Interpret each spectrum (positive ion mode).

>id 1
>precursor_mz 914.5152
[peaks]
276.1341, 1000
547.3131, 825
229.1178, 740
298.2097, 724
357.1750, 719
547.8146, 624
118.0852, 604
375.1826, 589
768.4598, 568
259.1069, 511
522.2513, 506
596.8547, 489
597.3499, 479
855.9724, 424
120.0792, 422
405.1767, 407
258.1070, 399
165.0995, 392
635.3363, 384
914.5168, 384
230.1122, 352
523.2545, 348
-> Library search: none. Formula: undetermined. Neutral losses: C6H10O4 to 768.4598. Fragments with one fitting formula: 118.0852 C5H12NO2+. It comes off at 6.6 min.

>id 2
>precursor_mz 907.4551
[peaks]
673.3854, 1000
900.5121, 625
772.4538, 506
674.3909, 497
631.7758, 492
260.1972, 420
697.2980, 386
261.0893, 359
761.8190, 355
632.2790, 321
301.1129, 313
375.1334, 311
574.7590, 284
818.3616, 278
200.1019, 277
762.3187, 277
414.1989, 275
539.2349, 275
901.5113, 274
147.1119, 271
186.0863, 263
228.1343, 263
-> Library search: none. Formula: undetermined. Fragments with one fitting formula: 147.1119 C6H15N2O2+. It comes off at 6.1 min.

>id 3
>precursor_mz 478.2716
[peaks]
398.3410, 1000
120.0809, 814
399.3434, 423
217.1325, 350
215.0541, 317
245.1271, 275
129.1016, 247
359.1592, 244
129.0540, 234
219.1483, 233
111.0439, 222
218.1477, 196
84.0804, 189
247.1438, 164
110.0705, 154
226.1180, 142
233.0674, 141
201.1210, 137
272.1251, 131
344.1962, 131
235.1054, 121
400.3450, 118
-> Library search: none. Formula: undetermined. Fragments with one fitting formula: 84.0804 C5H10N+. It comes off at 6.0 min.

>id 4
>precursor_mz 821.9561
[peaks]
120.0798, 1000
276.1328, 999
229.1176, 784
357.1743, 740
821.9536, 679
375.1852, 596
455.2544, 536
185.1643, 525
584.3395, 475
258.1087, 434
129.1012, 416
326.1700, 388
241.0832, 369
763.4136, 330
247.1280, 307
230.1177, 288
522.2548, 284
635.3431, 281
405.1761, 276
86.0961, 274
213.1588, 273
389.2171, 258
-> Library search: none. Formula: undetermined. Fragments with one fitting formula: 86.0961 C5H12N+. It comes off at 6.3 min.

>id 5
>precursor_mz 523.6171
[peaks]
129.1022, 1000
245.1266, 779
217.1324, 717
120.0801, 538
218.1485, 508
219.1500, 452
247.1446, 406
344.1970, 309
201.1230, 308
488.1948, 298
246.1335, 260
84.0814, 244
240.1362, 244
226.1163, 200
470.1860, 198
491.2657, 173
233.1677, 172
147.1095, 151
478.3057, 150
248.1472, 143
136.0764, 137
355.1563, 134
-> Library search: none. Formula: undetermined. Fragments with one fitting formula: 136.0764 C8H10NO+, 84.0814 C5H10N+. It comes off at 6.1 min.

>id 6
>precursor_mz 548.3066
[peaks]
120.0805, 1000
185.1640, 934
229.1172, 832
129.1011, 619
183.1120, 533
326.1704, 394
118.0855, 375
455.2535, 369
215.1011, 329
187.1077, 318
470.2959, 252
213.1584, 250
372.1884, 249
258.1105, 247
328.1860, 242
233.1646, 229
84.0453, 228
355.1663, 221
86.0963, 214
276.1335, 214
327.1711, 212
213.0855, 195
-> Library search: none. Formula: undetermined. Fragments with one fitting formula: 118.0855 C5H12NO2+, 86.0963 C5H12N+, 84.0453 C4H6NO+. It comes off at 6.3 min.

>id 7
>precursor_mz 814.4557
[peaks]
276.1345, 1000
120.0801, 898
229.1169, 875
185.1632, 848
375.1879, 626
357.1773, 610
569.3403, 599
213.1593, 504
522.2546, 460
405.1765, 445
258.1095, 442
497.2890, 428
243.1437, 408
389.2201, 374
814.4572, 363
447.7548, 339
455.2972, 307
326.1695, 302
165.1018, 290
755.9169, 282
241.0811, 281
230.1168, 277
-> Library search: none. Formula: undetermined. It comes off at 6.2 min.

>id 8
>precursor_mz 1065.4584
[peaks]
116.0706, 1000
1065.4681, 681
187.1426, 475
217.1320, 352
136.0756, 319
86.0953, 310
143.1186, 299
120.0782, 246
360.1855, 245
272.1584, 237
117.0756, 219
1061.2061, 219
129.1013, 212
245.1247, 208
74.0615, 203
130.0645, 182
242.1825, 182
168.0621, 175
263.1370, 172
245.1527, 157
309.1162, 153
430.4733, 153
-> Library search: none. Formula: undetermined. Fragments with one fitting formula: 143.1186 C7H15N2O+, 130.0645 C9H8N+, 116.0706 C5H10NO2+, 86.0953 C5H12N+. It comes off at 6.4 min.

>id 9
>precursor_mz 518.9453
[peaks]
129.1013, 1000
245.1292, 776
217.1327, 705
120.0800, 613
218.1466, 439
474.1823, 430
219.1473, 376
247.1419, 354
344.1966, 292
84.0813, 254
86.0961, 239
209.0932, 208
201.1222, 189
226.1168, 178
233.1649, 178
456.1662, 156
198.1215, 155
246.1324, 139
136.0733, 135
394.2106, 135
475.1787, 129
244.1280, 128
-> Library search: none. Formula: undetermined. Fragments with one fitting formula: 86.0961 C5H12N+, 84.0813 C5H10N+. It comes off at 6.1 min.

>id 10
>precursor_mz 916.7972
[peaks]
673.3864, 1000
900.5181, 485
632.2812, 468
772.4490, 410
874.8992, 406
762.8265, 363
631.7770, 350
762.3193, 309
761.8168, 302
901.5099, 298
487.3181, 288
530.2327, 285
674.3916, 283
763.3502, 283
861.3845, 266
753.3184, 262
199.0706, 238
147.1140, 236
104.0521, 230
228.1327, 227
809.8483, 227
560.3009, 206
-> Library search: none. Formula: undetermined. It comes off at 6.4 min.

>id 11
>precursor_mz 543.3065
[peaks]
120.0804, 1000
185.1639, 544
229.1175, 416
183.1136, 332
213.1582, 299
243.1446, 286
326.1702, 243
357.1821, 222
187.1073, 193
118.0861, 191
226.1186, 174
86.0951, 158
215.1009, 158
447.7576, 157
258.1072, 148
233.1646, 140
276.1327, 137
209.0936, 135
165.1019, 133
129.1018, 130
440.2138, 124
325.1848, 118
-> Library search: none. Ranked ion formulas (unconfirmed): C30H43N2O7+, score 0.09. Fragments with one fitting formula: 118.0861 C5H12NO2+, 86.0951 C5H12N+. It comes off at 6.3 min.

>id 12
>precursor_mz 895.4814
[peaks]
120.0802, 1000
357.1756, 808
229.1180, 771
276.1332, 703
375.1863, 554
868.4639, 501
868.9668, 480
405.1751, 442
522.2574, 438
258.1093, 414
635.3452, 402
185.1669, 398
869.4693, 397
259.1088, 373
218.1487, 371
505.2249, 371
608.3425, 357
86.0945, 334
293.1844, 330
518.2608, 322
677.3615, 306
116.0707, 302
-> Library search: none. Formula: undetermined. Neutral losses: HCN to 868.4639. Fragments with one fitting formula: 116.0707 C5H10NO2+. It comes off at 6.2 min.

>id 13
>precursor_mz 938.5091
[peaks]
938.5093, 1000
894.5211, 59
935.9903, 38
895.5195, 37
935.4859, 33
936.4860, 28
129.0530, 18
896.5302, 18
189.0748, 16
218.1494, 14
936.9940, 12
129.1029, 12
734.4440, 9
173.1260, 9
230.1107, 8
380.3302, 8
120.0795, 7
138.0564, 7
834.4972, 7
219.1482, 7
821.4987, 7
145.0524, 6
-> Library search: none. Formula: undetermined. Neutral losses: CO2 to 894.5211. It comes off at 6.0 min.

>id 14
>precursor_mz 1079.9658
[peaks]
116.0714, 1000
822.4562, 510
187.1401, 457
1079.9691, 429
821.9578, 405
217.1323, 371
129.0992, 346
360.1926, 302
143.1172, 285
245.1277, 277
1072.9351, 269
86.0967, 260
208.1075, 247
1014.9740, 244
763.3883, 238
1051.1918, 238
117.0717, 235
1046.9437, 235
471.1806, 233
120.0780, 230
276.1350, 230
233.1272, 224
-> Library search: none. Formula: undetermined. Fragments with one fitting formula: 116.0714 C5H10NO2+, 86.0967 C5H12N+. It comes off at 6.3 min.

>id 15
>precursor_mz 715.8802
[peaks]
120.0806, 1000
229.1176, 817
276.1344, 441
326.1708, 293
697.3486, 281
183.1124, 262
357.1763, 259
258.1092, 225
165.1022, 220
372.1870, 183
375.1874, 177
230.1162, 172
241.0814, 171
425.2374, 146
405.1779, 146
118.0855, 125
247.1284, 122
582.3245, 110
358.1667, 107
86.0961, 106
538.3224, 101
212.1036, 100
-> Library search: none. Formula: undetermined. Fragments with one fitting formula: 118.0855 C5H12NO2+, 86.0961 C5H12N+. It comes off at 6.2 min.

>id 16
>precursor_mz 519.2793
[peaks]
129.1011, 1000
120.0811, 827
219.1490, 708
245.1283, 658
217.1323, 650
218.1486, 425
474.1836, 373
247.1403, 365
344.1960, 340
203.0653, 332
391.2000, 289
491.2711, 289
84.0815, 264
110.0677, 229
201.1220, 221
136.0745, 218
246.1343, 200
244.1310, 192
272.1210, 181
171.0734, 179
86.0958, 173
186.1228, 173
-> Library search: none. Formula: undetermined. Fragments with one fitting formula: 86.0958 C5H12N+, 84.0815 C5H10N+. It comes off at 6.1 min.

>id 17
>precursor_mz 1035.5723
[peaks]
383.3302, 1000 C27H43O+
365.3178, 846 C27H41+
147.0644, 375 C6H11O4+
384.3321, 332
293.1226, 254 C12H21O8+
366.3214, 223
309.1162, 193 C12H21O9+
239.0915, 191 C12H15O5+
129.0534, 191 C6H9O3+
204.0884, 122
273.0951, 113 C12H17O7+
275.1135, 113 C12H19O7+
151.1120, 110 C10H15O+
257.1015, 109 C12H17O6+
271.2024, 104
99.0819, 100
283.2441, 90
111.0415, 88
163.0618, 88
253.1913, 82
136.0760, 73
145.0498, 73 C6H9O4+
-> Likely formula C51H86O21 ([M+H]+, ion C51H87O21+). Class: Steroids and steroid derivatives. (p = 0.85). It comes off at 6.1 min.
Ranked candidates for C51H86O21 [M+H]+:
Spongiosides a, CC(C)CCC(O)C(C)C1C(OC2OC(CO)C(O)C(O)C2O)CC2C3CC=C4CC(OC5OC(CO)C(OC6OC(C)C(O)C(O)C6O)C(O)C5OC5OC(C)C(O)C(O)C5O)CCC4(C)C3CCC21C (0.16)
none of these (0.84)

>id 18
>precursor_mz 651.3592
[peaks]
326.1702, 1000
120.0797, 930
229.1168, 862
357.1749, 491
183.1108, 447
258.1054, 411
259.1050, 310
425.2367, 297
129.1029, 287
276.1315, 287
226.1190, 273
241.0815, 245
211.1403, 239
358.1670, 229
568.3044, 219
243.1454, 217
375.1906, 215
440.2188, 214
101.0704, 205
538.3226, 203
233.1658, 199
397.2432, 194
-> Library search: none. Formula: undetermined. Fragments with one fitting formula: 101.0704 C4H9N2O+. It comes off at 6.2 min.

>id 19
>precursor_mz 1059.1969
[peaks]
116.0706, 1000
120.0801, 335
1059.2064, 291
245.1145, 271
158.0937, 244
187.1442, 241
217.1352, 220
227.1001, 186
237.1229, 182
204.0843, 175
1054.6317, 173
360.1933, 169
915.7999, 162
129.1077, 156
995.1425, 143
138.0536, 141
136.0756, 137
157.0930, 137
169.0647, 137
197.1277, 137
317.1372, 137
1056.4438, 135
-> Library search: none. Formula: undetermined. Fragments with one fitting formula: 116.0706 C5H10NO2+. It comes off at 6.4 min.

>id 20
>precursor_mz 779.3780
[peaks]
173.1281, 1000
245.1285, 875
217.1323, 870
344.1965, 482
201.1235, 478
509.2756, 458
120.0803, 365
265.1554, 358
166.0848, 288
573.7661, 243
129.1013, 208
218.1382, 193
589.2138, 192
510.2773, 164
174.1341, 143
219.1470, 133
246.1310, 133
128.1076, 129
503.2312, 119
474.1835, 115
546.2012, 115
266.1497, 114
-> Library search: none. Formula: undetermined. Fragments with one fitting formula: 128.1076 C7H14NO+. It comes off at 6.2 min.

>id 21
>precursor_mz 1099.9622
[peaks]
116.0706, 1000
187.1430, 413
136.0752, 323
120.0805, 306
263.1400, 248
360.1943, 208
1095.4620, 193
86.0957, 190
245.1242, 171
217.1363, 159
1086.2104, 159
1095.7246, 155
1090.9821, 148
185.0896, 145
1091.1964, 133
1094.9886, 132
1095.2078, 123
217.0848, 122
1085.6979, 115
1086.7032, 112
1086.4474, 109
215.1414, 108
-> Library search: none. Formula: undetermined. Fragments with one fitting formula: 116.0706 C5H10NO2+, 86.0957 C5H12N+. It comes off at 6.4 min.

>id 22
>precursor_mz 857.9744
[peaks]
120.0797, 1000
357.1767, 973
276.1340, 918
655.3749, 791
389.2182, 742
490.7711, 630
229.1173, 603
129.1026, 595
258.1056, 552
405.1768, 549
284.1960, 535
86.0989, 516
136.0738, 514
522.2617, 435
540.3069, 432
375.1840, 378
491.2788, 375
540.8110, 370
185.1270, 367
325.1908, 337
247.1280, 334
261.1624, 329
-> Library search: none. Formula: undetermined. It comes off at 6.4 min.

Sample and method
Species: Solanum tuberosum
Mass spectrometer: maXis Impact
Study design: Metabolites of potato tubers were profiled by C18 LC-MS/MS in positive mode. Six potato types with white, red or purple flesh were compared after six processing methods (raw, baked, fried, chipped, microwaved, steamed), with three replicates each.
Material: potato tuber
Treatment: Steamed
Flesh color: White
Strain: Atlantic
Method: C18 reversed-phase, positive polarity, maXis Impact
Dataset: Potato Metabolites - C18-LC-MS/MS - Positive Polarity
Tags: Potato metabolites
